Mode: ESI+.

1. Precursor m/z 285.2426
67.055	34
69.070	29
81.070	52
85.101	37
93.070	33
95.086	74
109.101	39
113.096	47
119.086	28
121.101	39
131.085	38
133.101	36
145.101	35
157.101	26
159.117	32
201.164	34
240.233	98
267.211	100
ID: Best ion formula, uncertain: C17H33O3+. Retention 451 s.
Assigned peaks: 67.055: C5H7+; 69.070: C5H9+; 81.070: C6H9+; 85.101: C6H13+; 93.070: C7H9+; 95.086: C7H11+; 109.101: C8H13+; 113.096: C7H13O+; 119.086: C9H11+; 121.101: C9H13+; 131.085: C10H11+; 133.101: C10H13+; 145.101: C11H13+; 201.164: C15H21+ (C2H12O3 lost)

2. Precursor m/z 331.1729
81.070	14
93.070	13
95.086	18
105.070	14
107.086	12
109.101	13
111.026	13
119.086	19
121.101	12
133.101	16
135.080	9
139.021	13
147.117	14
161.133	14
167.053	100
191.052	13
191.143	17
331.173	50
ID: Best ion formula, uncertain: C20H27O2S+. Retention 450 s.
Assigned peaks: 81.070: C6H9+; 93.070: C7H9+; 95.086: C7H11+; 105.070: C8H9+; 107.086: C8H11+; 109.101: C8H13+; 111.026: C6H7S+; 119.086: C9H11+; 121.101: C9H13+; 133.101: C10H13+; 135.080: C9H11O+; 139.021: C7H7OS+; 147.117: C11H15+; 161.133: C12H17+; 167.053: C9H11OS+; 191.052: C11H11OS+; 191.143: C13H19O+; 331.173: C20H27O2S+ (precursor)

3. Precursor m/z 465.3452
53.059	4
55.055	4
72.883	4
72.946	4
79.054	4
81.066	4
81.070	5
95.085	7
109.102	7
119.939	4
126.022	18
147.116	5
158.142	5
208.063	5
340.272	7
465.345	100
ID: By mass alone: 95.085 C7H11+, 81.070 C6H9+, 79.054 C6H7+. Formula: undetermined. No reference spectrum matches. Retention 449 s.

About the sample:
Source given for the study: environmental samples
MS platform: Q Exactive
Method: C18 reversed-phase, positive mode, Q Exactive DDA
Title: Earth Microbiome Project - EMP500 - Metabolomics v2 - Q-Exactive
